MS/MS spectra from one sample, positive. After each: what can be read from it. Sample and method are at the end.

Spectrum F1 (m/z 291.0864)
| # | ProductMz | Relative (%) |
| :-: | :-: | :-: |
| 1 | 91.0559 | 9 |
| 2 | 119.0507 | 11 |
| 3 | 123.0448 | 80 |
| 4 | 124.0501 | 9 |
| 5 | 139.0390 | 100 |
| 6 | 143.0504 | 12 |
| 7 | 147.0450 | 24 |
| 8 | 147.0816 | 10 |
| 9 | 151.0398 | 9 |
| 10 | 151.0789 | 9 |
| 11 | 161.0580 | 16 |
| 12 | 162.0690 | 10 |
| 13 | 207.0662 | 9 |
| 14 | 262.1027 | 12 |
[M+H]+ of C15H14O6; best candidate, uncertain: epicatechin, Oc1cc(O)c2c(c1)OC(c1ccc(O)c(O)c1)C(O)C2. Estimated probability 0.66. It comes off at 2.0 min.
Fragment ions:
  123.0448: C7H7O2+
  139.0390: C7H7O3+
  147.0450: C9H7O2+
  151.0398: C8H7O3+
  207.0662: C11H11O4+ (C4H4O2 lost)
Structure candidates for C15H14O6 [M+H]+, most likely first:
  epicatechin, Oc1cc(O)c2c(c1)OC(c1ccc(O)c(O)c1)C(O)C2: 0.66
  3`,4,4`,5,7-Pentahydroxyflavan, Oc1cc(O)c2c(c1)OC(c1ccc(O)c(O)c1)CC2O: 0.13
  Oc1cc(O)c(CC2OC2c2ccc(O)c(O)c2)c(O)c1: 0.08
  none of these: 0.13

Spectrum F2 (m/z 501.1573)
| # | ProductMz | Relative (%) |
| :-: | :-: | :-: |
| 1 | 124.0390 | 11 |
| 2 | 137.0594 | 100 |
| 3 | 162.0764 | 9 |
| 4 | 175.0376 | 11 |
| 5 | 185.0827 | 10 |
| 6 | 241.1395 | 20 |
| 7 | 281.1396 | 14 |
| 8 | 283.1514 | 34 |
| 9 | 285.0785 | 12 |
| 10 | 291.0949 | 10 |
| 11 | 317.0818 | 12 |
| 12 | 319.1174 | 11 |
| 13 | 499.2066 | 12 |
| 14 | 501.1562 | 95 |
Ion formula probably C20H30NaO13+. This scan alone may not settle the call. Estimated probability 0.78. It comes off at 2.2 min.
Fragment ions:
  137.0594: C8H9O2+
  175.0376: C8H8NaO3+
  281.1396: C15H21O5+
  283.1514: C13H24NaO5+
  501.1562: C20H30NaO13+ (precursor)

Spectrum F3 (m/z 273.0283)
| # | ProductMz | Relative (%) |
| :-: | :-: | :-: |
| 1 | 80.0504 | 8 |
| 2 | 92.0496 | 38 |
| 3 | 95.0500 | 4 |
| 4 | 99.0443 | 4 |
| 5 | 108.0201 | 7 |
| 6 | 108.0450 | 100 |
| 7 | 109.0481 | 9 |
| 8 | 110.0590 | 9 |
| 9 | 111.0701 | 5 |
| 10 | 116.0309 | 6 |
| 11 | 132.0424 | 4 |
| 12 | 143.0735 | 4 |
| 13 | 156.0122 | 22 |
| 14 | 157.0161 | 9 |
Candidate ion formulas, none certain: C8H9N4O5S+, score 0.60. If right, neutral C8H8N4O5S, [M+H]+. Assuming C8H9N4O5S+: peaks explained: 156.0122 C6H6NO2S+, 108.0450 C6H6NO+, 108.0201 C4H2N3O+, 95.0500 C6H7O+, 92.0496 C6H6N+, 80.0504 C5H6N+. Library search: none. It comes off at 2.4 min.

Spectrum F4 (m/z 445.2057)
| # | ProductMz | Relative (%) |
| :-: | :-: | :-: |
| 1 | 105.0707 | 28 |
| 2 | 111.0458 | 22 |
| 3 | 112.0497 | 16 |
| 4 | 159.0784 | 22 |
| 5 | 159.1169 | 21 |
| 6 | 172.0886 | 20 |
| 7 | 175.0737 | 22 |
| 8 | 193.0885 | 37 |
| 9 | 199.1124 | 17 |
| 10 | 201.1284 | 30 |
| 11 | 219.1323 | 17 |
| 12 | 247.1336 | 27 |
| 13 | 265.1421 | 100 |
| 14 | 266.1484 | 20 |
Tentatively dihydrophaseic acid 4-O-glucoside, CC(C=CC1(O)C2(C)COC1(C)CC(OC1OC(CO)C(O)C(O)C1O)C2)=CC(=O)O or a related isomer (C21H32O10, [M+H]+). Class: Prenol lipids. Estimated probability 0.67. It comes off at 2.5 min.
Fragment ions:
  105.0707: C8H9+
  159.1169: C12H15+
  172.0886: C12H12O+•
  199.1124: C14H15O+
  201.1284: C14H17O+
  247.1336: C15H19O3+
  265.1421: C15H21O4+
Structure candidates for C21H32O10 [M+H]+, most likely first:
  dihydrophaseic acid 4-O-glucoside, CC(C=CC1(O)C2(C)COC1(C)CC(OC1OC(CO)C(O)C(O)C1O)C2)=CC(=O)O: 0.67
  none of these: 0.33

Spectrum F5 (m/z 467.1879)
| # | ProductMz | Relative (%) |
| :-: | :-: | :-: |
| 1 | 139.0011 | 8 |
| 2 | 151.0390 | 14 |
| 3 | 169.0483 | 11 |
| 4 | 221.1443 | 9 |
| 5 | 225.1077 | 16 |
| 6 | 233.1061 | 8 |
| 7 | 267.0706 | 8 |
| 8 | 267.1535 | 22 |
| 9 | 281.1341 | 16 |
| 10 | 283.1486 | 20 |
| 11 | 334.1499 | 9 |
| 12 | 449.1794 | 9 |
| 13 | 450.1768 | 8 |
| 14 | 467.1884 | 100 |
Ion formula probably C21H32NaO10+. This scan alone may not settle the call. It comes off at 2.5 min.

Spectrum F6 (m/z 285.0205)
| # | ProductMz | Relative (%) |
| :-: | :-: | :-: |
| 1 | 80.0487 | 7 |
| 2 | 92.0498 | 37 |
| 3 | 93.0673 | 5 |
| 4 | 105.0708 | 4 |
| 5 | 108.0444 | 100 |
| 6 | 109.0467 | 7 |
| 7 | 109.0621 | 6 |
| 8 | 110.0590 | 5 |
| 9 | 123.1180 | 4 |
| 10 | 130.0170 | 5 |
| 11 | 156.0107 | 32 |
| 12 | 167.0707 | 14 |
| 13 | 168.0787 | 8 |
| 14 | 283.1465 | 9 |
Likely Sulfachloropyridazine, Nc1ccc(S(=O)(=O)Nc2ccc(Cl)nn2)cc1 (C10H9ClN4O2S, [M+H]+). Class: Benzene and substituted derivatives. Estimated probability 0.84. It comes off at 2.6 min.
Fragment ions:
  80.0487: C5H6N+
  92.0498: C6H6N+ (piece *c1ccc(N)cc1)
  105.0708: C8H9+
  108.0444: C6H6NO+
  130.0170: C4H5ClN3+ (piece *Nc1ccc(Cl)nn1)
  156.0107: C6H6NO2S+ (piece *S(=O)(=O)c1ccc(N)cc1)
Structure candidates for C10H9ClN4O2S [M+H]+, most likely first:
  Sulfachloropyridazine, Nc1ccc(S(=O)(=O)Nc2ccc(Cl)nn2)cc1: 0.84
  Sulfaclozine, Nc1ccc(S(=O)(=O)Nc2cncc(Cl)n2)cc1: 0.05
  none of these: 0.11

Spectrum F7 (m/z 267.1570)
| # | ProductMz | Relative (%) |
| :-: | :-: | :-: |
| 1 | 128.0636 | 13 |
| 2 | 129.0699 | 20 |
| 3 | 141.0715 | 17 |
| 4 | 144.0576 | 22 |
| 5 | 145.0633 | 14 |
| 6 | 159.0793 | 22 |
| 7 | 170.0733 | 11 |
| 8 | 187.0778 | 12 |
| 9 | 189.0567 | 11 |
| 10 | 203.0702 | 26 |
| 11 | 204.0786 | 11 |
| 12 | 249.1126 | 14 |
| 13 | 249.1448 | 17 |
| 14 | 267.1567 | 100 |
No formula scored well. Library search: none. It comes off at 2.9 min.

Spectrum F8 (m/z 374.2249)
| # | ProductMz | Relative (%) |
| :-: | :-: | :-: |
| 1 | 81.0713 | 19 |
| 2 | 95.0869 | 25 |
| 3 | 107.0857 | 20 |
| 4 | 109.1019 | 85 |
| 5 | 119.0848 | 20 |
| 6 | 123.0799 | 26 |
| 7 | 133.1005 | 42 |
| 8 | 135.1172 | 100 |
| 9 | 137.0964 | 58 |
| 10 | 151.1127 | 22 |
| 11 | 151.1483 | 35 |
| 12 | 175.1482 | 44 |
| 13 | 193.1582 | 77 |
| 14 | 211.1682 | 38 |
Small ions: 151.1483 C11H19+, 151.1127 C10H15O+, 137.0964 C9H13O+, 135.1172 C10H15+, 133.1005 C10H13+, 119.0848 C9H11+, 109.1019 C8H13+, 107.0857 C8H11+. Candidate ion formulas, none certain: C24H28N3O+, score 0.08. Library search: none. It comes off at 3.1 min.

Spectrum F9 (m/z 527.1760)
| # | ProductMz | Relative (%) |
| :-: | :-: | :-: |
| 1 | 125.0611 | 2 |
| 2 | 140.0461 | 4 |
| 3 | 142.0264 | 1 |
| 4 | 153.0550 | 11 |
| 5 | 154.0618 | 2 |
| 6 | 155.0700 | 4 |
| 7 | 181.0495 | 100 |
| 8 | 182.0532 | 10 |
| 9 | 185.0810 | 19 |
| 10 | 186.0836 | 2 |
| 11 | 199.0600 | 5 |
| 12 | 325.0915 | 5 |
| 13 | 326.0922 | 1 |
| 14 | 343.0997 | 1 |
Tentatively COc1cc(C(=O)OCC2OC(Oc3cc(OC)c(OC)c(OC)c3)C(O)C(O)C2O)cc(OC)c1O or a related isomer (C24H30O13, [M+H]+). Class: Tannins. Estimated probability 0.53. It comes off at 3.3 min.
Fragment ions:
  153.0550: C8H9O3+
  155.0700: C8H11O3+
  181.0495: C9H9O4+
  185.0810: C9H13O4+
  199.0600: C9H11O5+
  325.0915: C15H17O8+
Structure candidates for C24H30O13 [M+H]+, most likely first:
  COc1cc(C(=O)OCC2OC(Oc3cc(OC)c(OC)c(OC)c3)C(O)C(O)C2O)cc(OC)c1O: 0.12
  COc1cc(OC)c(OC2OC(COC(=O)c3cc(OC)c(O)c(OC)c3)C(O)C(O)C2O)c(OC)c1 (in silico): 0.04
  none of these: 0.84

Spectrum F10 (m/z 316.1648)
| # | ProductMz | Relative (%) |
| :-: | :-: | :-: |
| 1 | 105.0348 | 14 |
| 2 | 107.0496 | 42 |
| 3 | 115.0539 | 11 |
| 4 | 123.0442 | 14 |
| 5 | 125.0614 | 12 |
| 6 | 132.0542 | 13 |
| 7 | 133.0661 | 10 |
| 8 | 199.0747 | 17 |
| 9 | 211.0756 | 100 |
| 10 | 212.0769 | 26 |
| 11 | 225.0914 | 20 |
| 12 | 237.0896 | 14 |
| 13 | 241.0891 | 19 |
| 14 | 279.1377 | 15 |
Candidate ion formulas, none certain: C17H22N3O3+, score 0.52. If right, neutral C17H21N3O3, [M+H]+. Assuming C17H22N3O3+: assigned ions: 225.0914 C15H13O2+, 211.0756 C14H11O2+, 199.0747 C13H11O2+, 123.0442 C7H7O2+, 115.0539 C9H7+, 107.0496 C7H7O+. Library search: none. It comes off at 3.5 min.

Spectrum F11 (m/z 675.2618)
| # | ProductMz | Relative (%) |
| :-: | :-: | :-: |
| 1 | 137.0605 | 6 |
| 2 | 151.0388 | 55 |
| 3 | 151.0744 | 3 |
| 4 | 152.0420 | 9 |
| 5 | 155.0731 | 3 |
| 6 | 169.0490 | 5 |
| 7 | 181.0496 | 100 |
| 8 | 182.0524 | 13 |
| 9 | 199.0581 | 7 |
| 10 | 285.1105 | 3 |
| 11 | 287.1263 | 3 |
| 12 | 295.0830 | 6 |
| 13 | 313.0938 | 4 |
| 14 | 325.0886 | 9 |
Tentatively COc1cc(CC(CO)C(CO)Cc2ccc(OC3OC(COC(=O)c4ccc(O)c(OC)c4)C(O)C(O)C3O)c(OC)c2)ccc1O or a related isomer (C34H42O14, [M+H]+). Class: Lignan glycosides. Estimated probability 0.54. It comes off at 3.5 min.
Fragment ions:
  137.0605: C8H9O2+
  151.0388: C8H7O3+
  169.0490: C8H9O4+
  181.0496: C9H9O4+
  295.0830: C14H15O7+
  313.0938: C14H17O8+
Structure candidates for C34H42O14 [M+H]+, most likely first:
  COc1cc(CC(CO)C(CO)Cc2ccc(OC3OC(COC(=O)c4ccc(O)c(OC)c4)C(O)C(O)C3O)c(OC)c2)ccc1O: 0.54
  none of these: 0.46

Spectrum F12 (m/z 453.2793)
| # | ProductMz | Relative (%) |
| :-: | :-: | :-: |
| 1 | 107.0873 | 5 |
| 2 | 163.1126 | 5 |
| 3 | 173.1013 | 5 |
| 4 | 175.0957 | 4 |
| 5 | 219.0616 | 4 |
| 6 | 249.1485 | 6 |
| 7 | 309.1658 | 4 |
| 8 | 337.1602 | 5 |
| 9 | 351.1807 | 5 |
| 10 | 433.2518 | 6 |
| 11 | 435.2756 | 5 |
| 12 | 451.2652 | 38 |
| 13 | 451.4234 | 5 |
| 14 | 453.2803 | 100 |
Small ions: 163.1126 C11H15O+. No formula scored well. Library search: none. It comes off at 3.5 min.

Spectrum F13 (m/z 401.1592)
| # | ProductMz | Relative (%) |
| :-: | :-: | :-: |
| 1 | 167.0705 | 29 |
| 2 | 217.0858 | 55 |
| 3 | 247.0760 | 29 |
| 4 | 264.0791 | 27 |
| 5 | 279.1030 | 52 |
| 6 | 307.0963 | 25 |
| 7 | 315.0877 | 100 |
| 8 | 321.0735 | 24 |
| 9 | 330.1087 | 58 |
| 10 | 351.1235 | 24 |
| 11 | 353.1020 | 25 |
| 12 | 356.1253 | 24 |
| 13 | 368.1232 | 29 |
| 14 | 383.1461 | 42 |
Tentatively syringaresinol, COc1cc(C2OCC3C(c4cc(OC)c(O)c(OC)c4)OCC23)cc(OC)c1O or a related isomer (C22H26O8, [M+H-H2O]+). Estimated probability 0.62. It comes off at 3.6 min.
Fragment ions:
  167.0705: C9H11O3+
  217.0858: C13H13O3+
  264.0791: C17H12O3+•
  279.1030: C18H15O3+
  307.0963: C19H15O4+ (C3H10O3 lost)
  315.0877: C17H15O6+ (C5H10O lost)
  330.1087: C18H18O6+•
  351.1235: C21H19O5+ (CH6O2 lost)
  353.1020: C20H17O6+ (C2H8O lost)
  356.1253: C20H20O6+•
  368.1232: C21H20O6+•
Structure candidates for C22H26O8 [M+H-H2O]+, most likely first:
  syringaresinol, COc1cc(C2OCC3C(c4cc(OC)c(O)c(OC)c4)OCC23)cc(OC)c1O: 0.29
  none of these: 0.71

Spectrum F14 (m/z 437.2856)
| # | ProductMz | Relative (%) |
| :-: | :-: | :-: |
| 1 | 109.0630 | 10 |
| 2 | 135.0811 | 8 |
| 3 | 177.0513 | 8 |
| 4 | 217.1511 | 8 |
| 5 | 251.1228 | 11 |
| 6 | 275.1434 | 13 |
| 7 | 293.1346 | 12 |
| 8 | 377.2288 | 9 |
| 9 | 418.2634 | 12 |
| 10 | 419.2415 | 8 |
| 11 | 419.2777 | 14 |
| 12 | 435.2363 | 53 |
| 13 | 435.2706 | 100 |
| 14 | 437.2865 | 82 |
Small ions: 135.0811 C9H11O+. No formula scored well. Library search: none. It comes off at 4.0 min.

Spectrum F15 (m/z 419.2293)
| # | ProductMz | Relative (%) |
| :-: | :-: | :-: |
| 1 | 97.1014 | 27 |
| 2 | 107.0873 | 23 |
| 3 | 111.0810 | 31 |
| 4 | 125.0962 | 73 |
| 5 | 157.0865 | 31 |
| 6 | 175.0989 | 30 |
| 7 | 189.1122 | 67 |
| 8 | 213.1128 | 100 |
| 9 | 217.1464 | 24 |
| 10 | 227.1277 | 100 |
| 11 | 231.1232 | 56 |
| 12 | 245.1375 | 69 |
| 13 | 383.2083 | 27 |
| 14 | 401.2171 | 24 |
Ion formula probably C20H35O9+. It comes off at 4.1 min.
Fragment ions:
  97.1014: C7H13+
  111.0810: C7H11O+
  125.0962: C8H13O+
  157.0865: C8H13O3+
  189.1122: C9H17O4+
  213.1128: C11H17O4+
  227.1277: C12H19O4+
  231.1232: C11H19O5+
  245.1375: C12H21O5+
  383.2083: C20H31O7+ (2 H2O lost)
  401.2171: C20H33O8+ (H2O lost)

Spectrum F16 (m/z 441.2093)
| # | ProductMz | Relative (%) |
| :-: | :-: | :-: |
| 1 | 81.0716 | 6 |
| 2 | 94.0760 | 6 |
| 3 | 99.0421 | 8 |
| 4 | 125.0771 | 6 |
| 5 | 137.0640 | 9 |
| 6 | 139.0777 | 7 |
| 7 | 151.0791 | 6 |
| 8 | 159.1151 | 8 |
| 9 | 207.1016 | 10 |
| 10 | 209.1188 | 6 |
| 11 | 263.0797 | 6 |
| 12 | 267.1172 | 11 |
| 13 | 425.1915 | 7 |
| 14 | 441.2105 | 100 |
Composition C20H34NaO9+; not identified further. Another ion of the same compound would help confirm this. It comes off at 4.1 min.

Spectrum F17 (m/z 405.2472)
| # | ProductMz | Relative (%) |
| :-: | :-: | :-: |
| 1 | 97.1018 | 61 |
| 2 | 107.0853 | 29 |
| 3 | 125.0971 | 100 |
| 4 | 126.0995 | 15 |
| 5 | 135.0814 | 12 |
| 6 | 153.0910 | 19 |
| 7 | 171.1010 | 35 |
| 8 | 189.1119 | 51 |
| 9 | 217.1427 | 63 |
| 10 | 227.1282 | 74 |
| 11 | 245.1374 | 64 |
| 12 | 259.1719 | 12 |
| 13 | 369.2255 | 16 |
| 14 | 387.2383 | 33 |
Ion formula probably C20H37O8+. It comes off at 4.2 min.
Fragment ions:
  97.1018: C7H13+
  107.0853: C8H11+
  125.0971: C8H13O+
  135.0814: C9H11O+
  153.0910: C9H13O2+
  171.1010: C9H15O3+
  189.1119: C9H17O4+
  217.1427: C11H21O4+
  227.1282: C12H19O4+
  245.1374: C12H21O5+
  369.2255: C20H33O6+ (2 H2O lost)
  387.2383: C20H35O7+ (H2O lost)

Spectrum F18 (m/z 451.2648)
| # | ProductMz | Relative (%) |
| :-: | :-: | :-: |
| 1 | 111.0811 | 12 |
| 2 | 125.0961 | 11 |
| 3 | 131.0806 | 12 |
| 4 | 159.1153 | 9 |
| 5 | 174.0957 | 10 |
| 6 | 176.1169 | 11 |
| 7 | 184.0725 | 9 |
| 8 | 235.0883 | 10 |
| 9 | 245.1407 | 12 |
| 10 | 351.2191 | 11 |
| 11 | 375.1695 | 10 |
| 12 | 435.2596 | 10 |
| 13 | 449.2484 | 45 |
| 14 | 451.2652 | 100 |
Small ions: 131.0806 C5H11N2O2+, 111.0811 C7H11O+. No formula scored well. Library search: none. It comes off at 4.3 min.

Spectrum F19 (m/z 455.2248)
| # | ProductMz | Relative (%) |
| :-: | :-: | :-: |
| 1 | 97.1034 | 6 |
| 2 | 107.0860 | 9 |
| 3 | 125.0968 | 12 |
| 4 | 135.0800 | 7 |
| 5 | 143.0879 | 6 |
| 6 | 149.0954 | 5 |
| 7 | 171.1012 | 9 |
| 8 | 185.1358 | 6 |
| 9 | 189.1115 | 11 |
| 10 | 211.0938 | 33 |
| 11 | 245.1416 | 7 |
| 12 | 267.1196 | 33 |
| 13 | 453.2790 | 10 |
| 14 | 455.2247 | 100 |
Ion formula probably C21H36NaO9+. Estimated probability 0.53. It comes off at 4.3 min.
Fragment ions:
  107.0860: C8H11+
  125.0968: C8H13O+
  135.0800: C9H11O+
  149.0954: C10H13O+
  171.1012: C9H15O3+
  189.1115: C9H17O4+
  211.0938: C9H16NaO4+
  267.1196: C12H20NaO5+
  455.2247: C21H36NaO9+ (precursor)

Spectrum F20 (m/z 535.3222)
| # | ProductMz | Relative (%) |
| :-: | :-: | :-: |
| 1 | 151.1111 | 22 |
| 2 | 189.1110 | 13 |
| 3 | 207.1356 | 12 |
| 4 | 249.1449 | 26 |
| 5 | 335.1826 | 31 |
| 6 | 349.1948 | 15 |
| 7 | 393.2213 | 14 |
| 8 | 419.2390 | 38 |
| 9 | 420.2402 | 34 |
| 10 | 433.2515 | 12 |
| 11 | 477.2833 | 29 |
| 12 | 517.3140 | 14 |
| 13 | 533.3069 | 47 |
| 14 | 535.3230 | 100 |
Losses from the precursor: H2O to 517.3140. No formula scored well. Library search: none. It comes off at 4.7 min.

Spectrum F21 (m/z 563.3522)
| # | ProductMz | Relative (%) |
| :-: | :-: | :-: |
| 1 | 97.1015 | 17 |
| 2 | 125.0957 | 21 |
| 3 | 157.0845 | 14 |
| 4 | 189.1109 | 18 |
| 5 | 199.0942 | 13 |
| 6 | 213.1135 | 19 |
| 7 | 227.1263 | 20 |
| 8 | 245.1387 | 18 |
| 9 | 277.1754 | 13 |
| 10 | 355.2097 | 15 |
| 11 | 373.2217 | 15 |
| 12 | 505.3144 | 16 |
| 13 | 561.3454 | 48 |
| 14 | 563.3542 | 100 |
Small ions: 97.1015 C7H13+. No formula scored well. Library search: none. It comes off at 4.8 min.

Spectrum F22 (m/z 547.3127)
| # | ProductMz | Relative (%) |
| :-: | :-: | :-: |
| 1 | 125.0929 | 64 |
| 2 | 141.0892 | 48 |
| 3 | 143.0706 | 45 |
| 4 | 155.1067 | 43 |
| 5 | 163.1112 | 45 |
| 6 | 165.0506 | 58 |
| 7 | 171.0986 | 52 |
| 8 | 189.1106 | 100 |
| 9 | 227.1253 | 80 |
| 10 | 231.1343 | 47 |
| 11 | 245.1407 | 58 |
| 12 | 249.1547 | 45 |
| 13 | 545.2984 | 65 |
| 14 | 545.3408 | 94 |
Ion formula probably C27H47O11+. This scan alone may not settle the call. It comes off at 4.8 min.

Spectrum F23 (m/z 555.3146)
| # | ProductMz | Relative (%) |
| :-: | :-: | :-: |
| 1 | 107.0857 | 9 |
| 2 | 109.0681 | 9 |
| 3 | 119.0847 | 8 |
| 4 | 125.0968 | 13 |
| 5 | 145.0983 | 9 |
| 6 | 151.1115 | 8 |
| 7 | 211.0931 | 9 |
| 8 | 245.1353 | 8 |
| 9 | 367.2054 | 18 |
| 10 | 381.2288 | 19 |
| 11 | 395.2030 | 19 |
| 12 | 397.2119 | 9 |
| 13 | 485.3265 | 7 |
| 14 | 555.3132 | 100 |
Ion formula probably C27H48NaO10+. It comes off at 4.8 min.
Fragment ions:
  107.0857: C8H11+
  119.0847: C9H11+
  125.0968: C8H13O+
  151.1115: C10H15O+
  211.0931: C9H16NaO4+
  245.1353: C10H22NaO5+
  381.2288: C21H33O6+
  395.2030: C19H32NaO7+
  555.3132: C27H48NaO10+ (precursor)

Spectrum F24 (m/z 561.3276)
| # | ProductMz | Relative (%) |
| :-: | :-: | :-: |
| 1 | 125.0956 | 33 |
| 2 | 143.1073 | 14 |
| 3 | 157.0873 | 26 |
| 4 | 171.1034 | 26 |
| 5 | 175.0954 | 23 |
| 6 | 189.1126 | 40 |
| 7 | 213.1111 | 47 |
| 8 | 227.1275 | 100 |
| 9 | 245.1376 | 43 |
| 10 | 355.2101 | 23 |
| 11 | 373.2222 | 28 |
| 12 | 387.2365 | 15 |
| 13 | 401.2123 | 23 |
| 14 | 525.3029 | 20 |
Ion formula probably C28H49O11+. It comes off at 5.0 min.
Fragment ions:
  125.0956: C8H13O+
  143.1073: C8H15O2+
  189.1126: C9H17O4+
  213.1111: C11H17O4+
  227.1275: C12H19O4+
  245.1376: C12H21O5+
  355.2101: C19H31O6+
  373.2222: C19H33O7+
  387.2365: C20H35O7+
  525.3029: C28H45O9+ (2 H2O lost)

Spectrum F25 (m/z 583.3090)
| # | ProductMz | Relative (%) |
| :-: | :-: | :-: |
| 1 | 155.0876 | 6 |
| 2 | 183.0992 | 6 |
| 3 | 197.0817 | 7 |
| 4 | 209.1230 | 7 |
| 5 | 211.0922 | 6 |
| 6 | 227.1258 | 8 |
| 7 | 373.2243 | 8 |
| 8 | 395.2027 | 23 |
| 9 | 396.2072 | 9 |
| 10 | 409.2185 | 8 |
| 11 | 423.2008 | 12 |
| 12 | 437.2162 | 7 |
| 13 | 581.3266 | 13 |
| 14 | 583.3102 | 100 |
Ion formula probably C28H48NaO11+. It comes off at 5.0 min.
Fragment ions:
  183.0992: C8H16NaO3+
  197.0817: C10H13O4+
  227.1258: C10H20NaO4+
  373.2243: C19H33O7+
  395.2027: C19H32NaO7+
  409.2185: C20H34NaO7+
  423.2008: C20H32NaO8+
  437.2162: C21H34NaO8+
  583.3102: C28H48NaO11+ (precursor)

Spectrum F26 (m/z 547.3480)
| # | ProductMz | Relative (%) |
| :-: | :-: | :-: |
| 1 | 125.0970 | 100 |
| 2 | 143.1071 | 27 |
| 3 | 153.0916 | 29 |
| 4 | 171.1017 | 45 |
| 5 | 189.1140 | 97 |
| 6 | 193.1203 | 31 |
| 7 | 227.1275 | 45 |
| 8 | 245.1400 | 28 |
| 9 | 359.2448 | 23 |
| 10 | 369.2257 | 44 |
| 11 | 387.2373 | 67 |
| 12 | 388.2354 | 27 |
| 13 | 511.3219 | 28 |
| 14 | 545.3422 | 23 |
C28H51O10+; most likely C28H50O10 as [M+H]+. No structure assigned. Estimated probability 0.80. It comes off at 5.0 min.
Fragment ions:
  125.0970: C8H13O+
  143.1071: C8H15O2+
  153.0916: C9H13O2+
  171.1017: C9H15O3+
  227.1275: C12H19O4+
  245.1400: C12H21O5+
  359.2448: C19H35O6+
  369.2257: C20H33O6+
  387.2373: C20H35O7+

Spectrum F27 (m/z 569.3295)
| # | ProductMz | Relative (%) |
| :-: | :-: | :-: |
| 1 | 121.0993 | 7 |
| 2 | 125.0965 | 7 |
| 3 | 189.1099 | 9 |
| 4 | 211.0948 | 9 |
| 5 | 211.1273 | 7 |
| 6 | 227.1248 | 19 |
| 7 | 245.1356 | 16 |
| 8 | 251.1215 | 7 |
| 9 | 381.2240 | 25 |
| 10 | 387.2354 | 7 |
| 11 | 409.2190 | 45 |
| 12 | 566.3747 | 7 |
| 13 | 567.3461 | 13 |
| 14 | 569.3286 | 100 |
C28H50NaO10+; most likely C28H50O10 as [M+Na]+. No structure assigned. Another ion of the same compound would help confirm this. Estimated probability 0.81. It comes off at 5.0 min.
Fragment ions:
  125.0965: C8H13O+
  211.0948: C9H16NaO4+
  227.1248: C10H20NaO4+
  245.1356: C10H22NaO5+
  381.2240: C19H34NaO6+
  409.2190: C20H34NaO7+
  569.3286: C28H50NaO10+ (precursor)

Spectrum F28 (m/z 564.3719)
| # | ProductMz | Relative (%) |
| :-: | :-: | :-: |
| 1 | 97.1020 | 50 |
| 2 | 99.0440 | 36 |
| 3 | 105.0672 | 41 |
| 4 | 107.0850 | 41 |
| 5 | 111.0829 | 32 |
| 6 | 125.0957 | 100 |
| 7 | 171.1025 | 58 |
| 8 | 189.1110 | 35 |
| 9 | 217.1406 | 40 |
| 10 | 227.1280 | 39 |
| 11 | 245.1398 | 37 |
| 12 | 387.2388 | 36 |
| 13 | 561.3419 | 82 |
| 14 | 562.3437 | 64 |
Composition C28H54NO10+; not identified further. This scan alone may not settle the call. It comes off at 5.1 min.

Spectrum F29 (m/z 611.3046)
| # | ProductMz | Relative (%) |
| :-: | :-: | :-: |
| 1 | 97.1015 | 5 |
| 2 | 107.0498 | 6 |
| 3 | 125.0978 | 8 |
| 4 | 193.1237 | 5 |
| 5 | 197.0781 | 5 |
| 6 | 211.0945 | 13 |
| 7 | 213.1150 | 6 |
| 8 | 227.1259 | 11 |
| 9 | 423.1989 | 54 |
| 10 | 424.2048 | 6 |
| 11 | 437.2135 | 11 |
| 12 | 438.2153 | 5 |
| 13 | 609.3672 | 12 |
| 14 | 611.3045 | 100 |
Ion formula probably C29H48NaO12+. It comes off at 5.1 min.
Fragment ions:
  97.1015: C7H13+
  107.0498: C7H7O+
  197.0781: C8H14NaO4+
  211.0945: C9H16NaO4+
  227.1259: C10H20NaO4+
  437.2135: C21H34NaO8+
  611.3045: C29H48NaO12+ (precursor)

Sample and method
Sample origin: Homo sapiens
Instrument: maXis
Study design: Skin swab metabolomics from transplant recipients on immunosuppressant therapy. Swabs were taken from face, hand and axilla at two visits (clinic ). The design supports comparing body sites within the same subjects.
This injection: side: Left; clinical group: transplant recipients, chronic illness; time: lab visit; material: hand skin swab; extract: methanol 100%; treatment: immunosuppressant therapy after organ transplant; method: reverse phase C18, ESI positive, maXis Impact HD
Data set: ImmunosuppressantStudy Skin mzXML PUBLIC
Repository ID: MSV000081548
